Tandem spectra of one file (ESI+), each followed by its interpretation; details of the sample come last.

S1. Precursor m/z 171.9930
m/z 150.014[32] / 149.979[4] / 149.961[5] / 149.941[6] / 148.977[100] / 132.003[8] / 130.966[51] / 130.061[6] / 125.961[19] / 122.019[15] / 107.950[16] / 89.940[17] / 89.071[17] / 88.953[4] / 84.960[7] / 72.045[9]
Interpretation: Likely inorganic or metal-containing ion. RT 0.1 min.

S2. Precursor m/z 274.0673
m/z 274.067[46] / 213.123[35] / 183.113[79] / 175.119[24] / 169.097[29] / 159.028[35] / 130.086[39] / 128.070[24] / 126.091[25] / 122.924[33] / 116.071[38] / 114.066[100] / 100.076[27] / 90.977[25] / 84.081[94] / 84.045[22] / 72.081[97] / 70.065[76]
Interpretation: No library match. Formula candidates: C10H16N3O2S2+, score 0.23. Low-mass fragments fit 130.086 C6H12NO2+, 116.071 C5H10NO2+, 100.076 C5H10NO+, 84.081 C5H10N+, 84.045 C4H6NO+, 72.081 C4H10N+, 70.065 C4H8N+. Often a marker: 84.081 (lysine or pipecolate immonium), 84.045 (glutamate or glutamine fragment), 70.065 (proline immonium); isomers are possible. RT 0.3 min.

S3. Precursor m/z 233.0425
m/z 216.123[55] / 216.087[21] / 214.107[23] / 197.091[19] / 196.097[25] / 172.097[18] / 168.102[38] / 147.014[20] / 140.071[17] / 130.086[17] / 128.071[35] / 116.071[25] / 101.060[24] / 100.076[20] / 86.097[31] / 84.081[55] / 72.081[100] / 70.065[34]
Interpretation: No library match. No formula scored well. Low-mass fragments fit 128.071 C6H10NO2+, 116.071 C5H10NO2+, 100.076 C5H10NO+, 84.081 C5H10N+, 72.081 C4H10N+, 70.065 C4H8N+. Often a marker: 84.081 (lysine or pipecolate immonium), 70.065 (proline immonium); isomers are possible. RT 0.3 min.

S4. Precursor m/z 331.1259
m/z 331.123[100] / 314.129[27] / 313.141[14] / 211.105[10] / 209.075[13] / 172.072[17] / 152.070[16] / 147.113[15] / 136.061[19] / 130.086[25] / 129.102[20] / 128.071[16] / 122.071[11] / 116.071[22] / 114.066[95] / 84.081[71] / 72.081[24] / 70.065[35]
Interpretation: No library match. No formula scored well. Low-mass fragments fit 147.113 C6H15N2O2+, 130.086 C6H12NO2+, 122.071 C6H8N3+, 116.071 C5H10NO2+, 84.081 C5H10N+, 72.081 C4H10N+, 70.065 C4H8N+. Often a marker: 84.081 (lysine or pipecolate immonium), 70.065 (proline immonium); isomers are possible. RT 0.3 min.

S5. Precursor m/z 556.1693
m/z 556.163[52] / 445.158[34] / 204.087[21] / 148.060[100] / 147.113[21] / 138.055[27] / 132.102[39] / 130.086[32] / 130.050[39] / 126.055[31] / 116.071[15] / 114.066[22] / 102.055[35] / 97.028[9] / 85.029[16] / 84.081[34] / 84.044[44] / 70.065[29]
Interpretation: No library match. No formula scored well. Low-mass fragments fit 147.113 C6H15N2O2+, 138.055 C7H8NO2+, 132.102 C6H14NO2+, 130.086 C6H12NO2+, 130.050 C5H8NO3+, 116.071 C5H10NO2+, 114.066 C4H8N3O+, 102.055 C4H8NO2+, 97.028 C5H5O2+, 85.029 C4H5O2+, 84.081 C5H10N+, 84.044 C4H6NO+, 70.065 C4H8N+. Often a marker: 84.081 (lysine or pipecolate immonium), 84.044 (glutamate or glutamine fragment), 70.065 (proline immonium); isomers are possible. RT 0.3 min.

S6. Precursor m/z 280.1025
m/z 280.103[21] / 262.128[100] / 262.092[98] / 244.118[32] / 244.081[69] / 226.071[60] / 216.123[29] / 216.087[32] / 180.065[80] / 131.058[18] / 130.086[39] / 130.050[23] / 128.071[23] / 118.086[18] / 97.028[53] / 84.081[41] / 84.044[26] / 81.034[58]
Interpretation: Ion C10H18NO8+, likely [M+H]+ of C10H17NO8; structure open. This scan alone may not settle the call. RT 0.3 min.
Peak formulas, by exact mass: 280.103: C10H18NO8+ precursor; 262.092: C10H16NO7+; 244.081: C10H14NO6+; 226.071: C10H12NO5+; 216.087: C9H14NO5+; 180.065: C9H10NO3+; 130.086: C6H12NO2+; 130.050: C5H8NO3+; 128.071: C6H10NO2+; 118.086: C5H12NO2+; 97.028: C5H5O2+; 84.081: C5H10N+; 84.044: C4H6NO+; 81.034: C5H5O+
Ranked candidates for C10H17NO8 [M+H]+: O=C(O)CCC(NCC1(O)OCC(O)C1O)C(=O)O (in silico), p=6%; O=C(O)CCC(NCC(=O)C(O)C(O)CO)C(=O)O (in silico), p=3%; NC(CCC(=O)O)C(=O)OCC1OC(O)C(O)C1O, p=3%; none of these, p=88%

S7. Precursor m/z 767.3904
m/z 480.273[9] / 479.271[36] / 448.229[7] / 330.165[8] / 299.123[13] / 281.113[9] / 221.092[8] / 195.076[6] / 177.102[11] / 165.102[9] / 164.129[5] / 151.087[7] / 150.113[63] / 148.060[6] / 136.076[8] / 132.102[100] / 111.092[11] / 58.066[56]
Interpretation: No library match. No formula scored well. Low-mass fragments fit 164.129 C7H18NO3+, 151.087 C8H11N2O+, 150.113 C6H16NO3+, 136.076 C8H10NO+, 111.092 C6H11N2+, 58.066 C3H8N+. RT 0.3 min.

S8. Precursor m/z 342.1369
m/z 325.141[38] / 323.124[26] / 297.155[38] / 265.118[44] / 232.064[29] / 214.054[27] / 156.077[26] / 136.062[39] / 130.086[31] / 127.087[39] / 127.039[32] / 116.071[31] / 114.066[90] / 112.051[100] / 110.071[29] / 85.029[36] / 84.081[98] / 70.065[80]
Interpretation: Best ion formula, uncertain: C12H24NO10+. This scan alone may not settle the call. RT 0.3 min.

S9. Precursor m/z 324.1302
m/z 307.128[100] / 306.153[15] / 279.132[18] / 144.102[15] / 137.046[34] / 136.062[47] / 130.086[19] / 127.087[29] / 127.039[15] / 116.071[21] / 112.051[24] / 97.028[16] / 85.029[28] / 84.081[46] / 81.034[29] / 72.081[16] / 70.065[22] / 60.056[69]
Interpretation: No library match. No formula scored well. Low-mass fragments fit 130.086 C6H12NO2+, 127.039 C6H7O3+, 116.071 C5H10NO2+, 85.029 C4H5O2+, 84.081 C5H10N+, 81.034 C5H5O+, 72.081 C4H10N+, 70.065 C4H8N+. Often a marker: 84.081 (lysine or pipecolate immonium), 70.065 (proline immonium); isomers are possible. RT 0.4 min.

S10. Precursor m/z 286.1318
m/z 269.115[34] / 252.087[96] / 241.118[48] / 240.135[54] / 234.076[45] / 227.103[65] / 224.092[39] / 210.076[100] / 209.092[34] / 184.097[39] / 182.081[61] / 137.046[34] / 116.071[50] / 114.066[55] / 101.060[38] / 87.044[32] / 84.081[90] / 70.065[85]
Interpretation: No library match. No formula scored well. Low-mass fragments fit 116.071 C5H10NO2+, 87.044 C4H7O2+, 84.081 C5H10N+, 70.065 C4H8N+. Often a marker: 84.081 (lysine or pipecolate immonium), 70.065 (proline immonium); isomers are possible. RT 0.4 min.

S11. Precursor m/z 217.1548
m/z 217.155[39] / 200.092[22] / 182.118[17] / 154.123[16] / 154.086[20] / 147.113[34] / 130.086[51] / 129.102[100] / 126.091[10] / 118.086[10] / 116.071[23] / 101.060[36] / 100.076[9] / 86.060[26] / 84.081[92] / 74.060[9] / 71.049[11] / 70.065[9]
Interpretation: [M+H]+ of C10H20N2O3; a weak lead is Lys-C4:0, CCCC(=O)NC(CCCCN)C(=O)O or something close to it. Class: Carboxylic acids and derivatives. RT 0.4 min.
Peak formulas, by exact mass: 217.155: C10H21N2O3+ precursor; 182.118: C10H16NO2+; 154.123: C9H16NO+; 154.086: C8H12NO2+; 147.113: C6H15N2O2+; 130.086: C6H12NO2+; 129.102: C6H13N2O+; 126.091: C7H12NO+; 118.086: C5H12NO2+; 116.071: C5H10NO2+; 101.060: C5H9O2+; 100.076: C5H10NO+; 86.060: C4H8NO+; 84.081: C5H10N+; 74.060: C3H8NO+; 71.049: C4H7O+; 70.065: C4H8N+

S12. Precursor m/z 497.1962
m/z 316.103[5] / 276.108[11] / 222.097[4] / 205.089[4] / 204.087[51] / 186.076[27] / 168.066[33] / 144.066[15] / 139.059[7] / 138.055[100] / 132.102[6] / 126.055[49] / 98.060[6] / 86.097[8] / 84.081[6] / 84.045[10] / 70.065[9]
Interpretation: [M+H]+ of C19H32N2O13; probably (NAG)(NAM)-None, CC(=O)NC1C(OC2C(CO)OC(O)C(NC(C)=O)C2OC(C)C(=O)O)OC(CO)C(O)C1O or a near isomer. RT 0.4 min.
Peak formulas, by exact mass: 316.103: C13H18NO8+; 276.108: C11H18NO7+; 222.097: C8H16NO6+; 204.087: C8H14NO5+; 186.076: C8H12NO4+; 168.066: C8H10NO3+; 144.066: C6H10NO3+; 138.055: C7H8NO2+; 132.102: C6H14NO2+; 126.055: C6H8NO2+; 98.060: C5H8NO+; 86.097: C5H12N+; 84.081: C5H10N+; 84.045: C4H6NO+; 70.065: C4H8N+
Ranked candidates for C19H32N2O13 [M+H]+: (NAG)(NAM)-None, CC(=O)NC1C(OC2C(CO)OC(O)C(NC(C)=O)C2OC(C)C(=O)O)OC(CO)C(O)C1O, p=23%; beta-MurNAc-(1->4)-GlcpNAc, CC(=O)NC1C(O)OC(CO)C(OC2OC(CO)C(O)C(OC(C)C(=O)O)C2NC(C)=O)C1O, p=15%; none of these, p=62%

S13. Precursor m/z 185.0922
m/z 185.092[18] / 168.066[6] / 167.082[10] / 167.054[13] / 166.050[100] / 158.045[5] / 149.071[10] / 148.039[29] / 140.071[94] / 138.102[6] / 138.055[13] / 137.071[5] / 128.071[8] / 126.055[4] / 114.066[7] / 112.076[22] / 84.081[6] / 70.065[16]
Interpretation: Ion formula C8H13N2O3+; adduct and structure open. RT 0.4 min.
Peak formulas, by exact mass: 185.092: C8H13N2O3+ precursor; 168.066: C8H10NO3+; 167.082: C8H11N2O2+; 149.071: C8H9N2O+; 140.071: C7H10NO2+; 138.055: C7H8NO2+; 137.071: C7H9N2O+; 128.071: C6H10NO2+; 126.055: C6H8NO2+; 112.076: C6H10NO+; 84.081: C5H10N+; 70.065: C4H8N+

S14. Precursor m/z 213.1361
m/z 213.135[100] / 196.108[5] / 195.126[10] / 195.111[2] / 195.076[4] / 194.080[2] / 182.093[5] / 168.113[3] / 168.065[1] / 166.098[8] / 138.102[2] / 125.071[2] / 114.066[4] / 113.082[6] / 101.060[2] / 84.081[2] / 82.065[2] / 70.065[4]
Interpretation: Best ion formula, uncertain: C9H17N4O2+. RT 0.4 min.
Peak formulas, by exact mass: 213.135: C9H17N4O2+ precursor; 196.108: C9H14N3O2+; 182.093: C8H12N3O2+; 168.113: C8H14N3O+; 166.098: C8H12N3O+; 138.102: C7H12N3+; 125.071: C6H9N2O+; 114.066: C4H8N3O+; 113.082: C4H9N4+; 101.060: C5H9O2+; 84.081: C5H10N+; 82.065: C5H8N+; 70.065: C4H8N+

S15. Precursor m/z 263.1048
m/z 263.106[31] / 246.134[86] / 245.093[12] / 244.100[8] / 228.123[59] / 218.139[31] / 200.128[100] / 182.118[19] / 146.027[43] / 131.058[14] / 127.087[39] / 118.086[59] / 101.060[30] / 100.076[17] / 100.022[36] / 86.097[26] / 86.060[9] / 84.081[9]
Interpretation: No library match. No formula scored well. Low-mass fragments fit 118.086 C5H12NO2+, 86.097 C5H12N+, 86.060 C4H8NO+, 84.081 C5H10N+. Often a marker: 86.097 (leucine or isoleucine immonium); isomers are possible. RT 0.4 min.

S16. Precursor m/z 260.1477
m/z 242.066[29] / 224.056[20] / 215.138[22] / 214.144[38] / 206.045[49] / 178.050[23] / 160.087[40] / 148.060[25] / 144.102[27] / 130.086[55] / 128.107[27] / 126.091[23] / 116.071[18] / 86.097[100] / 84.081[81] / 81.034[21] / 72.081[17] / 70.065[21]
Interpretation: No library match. Formula candidates: C12H22NO5+, score 0.43. Low-mass fragments fit 116.071 C5H10NO2+, 86.097 C5H12N+, 84.081 C5H10N+, 81.034 C5H5O+, 72.081 C4H10N+, 70.065 C4H8N+. Often a marker: 86.097 (leucine or isoleucine immonium), 84.081 (lysine or pipecolate immonium), 70.065 (proline immonium); isomers are possible. RT 0.5 min.

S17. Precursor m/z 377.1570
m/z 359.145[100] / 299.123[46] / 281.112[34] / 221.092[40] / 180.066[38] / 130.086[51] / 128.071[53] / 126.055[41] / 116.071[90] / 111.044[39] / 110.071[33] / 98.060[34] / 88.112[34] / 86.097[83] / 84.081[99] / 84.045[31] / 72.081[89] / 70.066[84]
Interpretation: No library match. Formula candidates: C15H25N2O9+, score 0.55. The first would be C15H24N2O9 as [M+H]+. Assuming C15H25N2O9+: main product ions: 359.145 C15H23N2O8+, 299.123 C13H19N2O6+, 281.112 C13H17N2O5+, 180.066 C9H10NO3+, 130.086 C6H12NO2+, 128.071 C6H10NO2+, 126.055 C6H8NO2+, 116.071 C5H10NO2+, 111.044 C6H7O2+, 98.060 C5H8NO+, 88.112 C5H14N+, 86.097 C5H12N+, 84.081 C5H10N+, 84.045 C4H6NO+, 72.081 C4H10N+, 70.066 C4H8N+. RT 0.5 min.

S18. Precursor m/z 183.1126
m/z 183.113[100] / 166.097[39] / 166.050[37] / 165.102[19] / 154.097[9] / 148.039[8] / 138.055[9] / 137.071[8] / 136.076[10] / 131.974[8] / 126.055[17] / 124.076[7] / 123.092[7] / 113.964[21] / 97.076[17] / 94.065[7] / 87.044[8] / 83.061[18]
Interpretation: Best ion formula, uncertain: C9H15N2O2+. This spectrum alone may not be enough to confirm it. RT 0.5 min.
Peak formulas, by exact mass: 183.113: C9H15N2O2+ precursor; 165.102: C9H13N2O+; 138.055: C7H8NO2+; 137.071: C7H9N2O+; 136.076: C8H10NO+; 126.055: C6H8NO2+; 124.076: C7H10NO+; 123.092: C7H11N2+; 97.076: C5H9N2+; 94.065: C6H8N+; 87.044: C4H7O2+; 83.061: C4H7N2+

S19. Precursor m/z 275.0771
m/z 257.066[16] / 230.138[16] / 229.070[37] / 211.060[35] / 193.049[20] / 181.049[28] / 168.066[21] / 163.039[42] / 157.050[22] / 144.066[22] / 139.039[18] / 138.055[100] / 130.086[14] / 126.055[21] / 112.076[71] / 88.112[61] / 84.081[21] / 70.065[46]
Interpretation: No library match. No formula scored well. Precursor loses H2O to 257.066. Low-mass fragments fit 144.066 C6H10NO3+, 84.081 C5H10N+, 70.065 C4H8N+. Often a marker: 84.081 (lysine or pipecolate immonium), 70.065 (proline immonium); isomers are possible. RT 0.5 min.

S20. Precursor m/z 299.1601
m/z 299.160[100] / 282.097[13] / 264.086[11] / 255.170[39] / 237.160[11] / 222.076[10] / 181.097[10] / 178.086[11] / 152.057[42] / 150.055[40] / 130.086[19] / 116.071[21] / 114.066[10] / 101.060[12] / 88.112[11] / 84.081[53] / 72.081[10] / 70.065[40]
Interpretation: Best ion formula, uncertain: C14H23N2O5+. Another ion of the same compound would help confirm this. RT 0.5 min.
Peak formulas, by exact mass: 299.160: C14H23N2O5+ precursor; 255.170: C13H23N2O3+; 237.160: C13H21N2O2+; 222.076: C11H12NO4+; 181.097: C9H13N2O2+; 178.086: C10H12NO2+; 150.055: C8H8NO2+; 130.086: C6H12NO2+; 116.071: C5H10NO2+; 101.060: C5H9O2+; 88.112: C5H14N+; 84.081: C5H10N+; 72.081: C4H10N+; 70.065: C4H8N+

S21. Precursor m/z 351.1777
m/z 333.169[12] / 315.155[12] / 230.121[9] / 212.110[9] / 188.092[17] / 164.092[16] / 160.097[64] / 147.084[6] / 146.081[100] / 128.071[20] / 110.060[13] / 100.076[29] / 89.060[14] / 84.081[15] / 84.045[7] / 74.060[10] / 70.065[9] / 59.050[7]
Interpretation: Best ion formula, uncertain: C14H27N2O8+. This scan alone may not settle the call. RT 0.5 min.
Peak formulas, by exact mass: 315.155: C14H23N2O6+; 188.092: C8H14NO4+; 164.092: C6H14NO4+; 160.097: C7H14NO3+; 146.081: C6H12NO3+; 128.071: C6H10NO2+; 110.060: C6H8NO+; 100.076: C5H10NO+; 89.060: C4H9O2+; 84.081: C5H10N+; 84.045: C4H6NO+; 74.060: C3H8NO+; 70.065: C4H8N+; 59.050: C3H7O+

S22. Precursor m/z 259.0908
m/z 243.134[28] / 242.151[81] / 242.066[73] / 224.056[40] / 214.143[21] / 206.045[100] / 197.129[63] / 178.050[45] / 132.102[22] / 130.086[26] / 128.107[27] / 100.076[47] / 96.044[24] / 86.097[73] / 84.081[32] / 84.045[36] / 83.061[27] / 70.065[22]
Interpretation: Best ion formula, uncertain: C10H15N2O6+. RT 0.5 min.
Peak formulas, by exact mass: 242.066: C10H12NO6+; 224.056: C10H10NO5+; 206.045: C10H8NO4+; 178.050: C9H8NO3+; 130.086: C6H12NO2+; 128.107: C7H14NO+; 100.076: C5H10NO+; 96.044: C5H6NO+; 86.097: C5H12N+; 84.081: C5H10N+; 84.045: C4H6NO+; 83.061: C4H7N2+; 70.065: C4H8N+

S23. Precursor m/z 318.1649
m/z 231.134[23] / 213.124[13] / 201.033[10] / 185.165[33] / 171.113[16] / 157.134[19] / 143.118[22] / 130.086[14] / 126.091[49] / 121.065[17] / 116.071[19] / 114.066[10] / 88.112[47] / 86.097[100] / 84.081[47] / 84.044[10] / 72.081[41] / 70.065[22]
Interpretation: Ion C13H24N3O6+, likely [M+H]+ of C13H23N3O6; structure open. RT 0.5 min.
Peak formulas, by exact mass: 231.134: C10H19N2O4+; 213.124: C10H17N2O3+; 185.165: C10H21N2O+; 171.113: C8H15N2O2+; 157.134: C8H17N2O+; 143.118: C7H15N2O+; 130.086: C6H12NO2+; 126.091: C7H12NO+; 121.065: C8H9O+; 116.071: C5H10NO2+; 114.066: C4H8N3O+; 88.112: C5H14N+; 86.097: C5H12N+; 84.081: C5H10N+; 84.044: C4H6NO+; 72.081: C4H10N+; 70.065: C4H8N+
Ranked candidates for C13H23N3O6 [M+H]+: Leu-Gly-Glu, CC(C)CC(N)C(=O)NCC(=O)NC(CCC(=O)O)C(=O)O, p=14%; Gly-Ile-Glu, CCC(C)C(NC(=O)CN)C(=O)NC(CCC(=O)O)C(=O)O, p=13%; Gly-Leu-Glu, CC(C)CC(NC(=O)CN)C(=O)NC(CCC(=O)O)C(=O)O, p=7%; Ile-Gly-Glu, CCC(C)C(N)C(=O)NCC(=O)NC(CCC(=O)O)C(=O)O, p=5%; none of these, p=61%

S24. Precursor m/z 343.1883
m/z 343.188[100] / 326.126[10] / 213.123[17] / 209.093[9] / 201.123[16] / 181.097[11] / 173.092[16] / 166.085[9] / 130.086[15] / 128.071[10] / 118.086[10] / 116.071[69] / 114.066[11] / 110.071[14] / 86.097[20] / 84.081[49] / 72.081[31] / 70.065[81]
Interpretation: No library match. No formula scored well. Low-mass fragments fit 128.071 C6H10NO2+, 118.086 C5H12NO2+, 116.071 C5H10NO2+, 86.097 C5H12N+, 84.081 C5H10N+, 72.081 C4H10N+, 70.065 C4H8N+. Often a marker: 86.097 (leucine or isoleucine immonium), 84.081 (lysine or pipecolate immonium), 70.065 (proline immonium); isomers are possible. RT 0.6 min.

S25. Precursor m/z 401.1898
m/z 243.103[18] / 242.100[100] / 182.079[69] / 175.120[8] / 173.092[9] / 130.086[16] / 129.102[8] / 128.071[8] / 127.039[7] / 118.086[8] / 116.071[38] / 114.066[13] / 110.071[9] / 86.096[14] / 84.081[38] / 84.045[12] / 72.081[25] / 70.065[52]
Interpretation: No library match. No formula scored well. Low-mass fragments fit 130.086 C6H12NO2+, 128.071 C6H10NO2+, 127.039 C6H7O3+, 118.086 C5H12NO2+, 116.071 C5H10NO2+, 114.066 C4H8N3O+, 110.071 C5H8N3+, 86.096 C5H12N+, 84.081 C5H10N+, 84.045 C4H6NO+, 72.081 C4H10N+, 70.065 C4H8N+. Often a marker: 84.081 (lysine or pipecolate immonium), 70.065 (proline immonium); isomers are possible. RT 0.6 min.

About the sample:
Organism: Mus musculus
Instrument: Q Exactive
Preparation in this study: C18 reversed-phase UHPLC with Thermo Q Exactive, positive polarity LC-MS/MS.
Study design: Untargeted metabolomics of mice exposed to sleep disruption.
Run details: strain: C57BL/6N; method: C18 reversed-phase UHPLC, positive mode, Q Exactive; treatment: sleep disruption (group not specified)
Data set: ONR MouseStudy
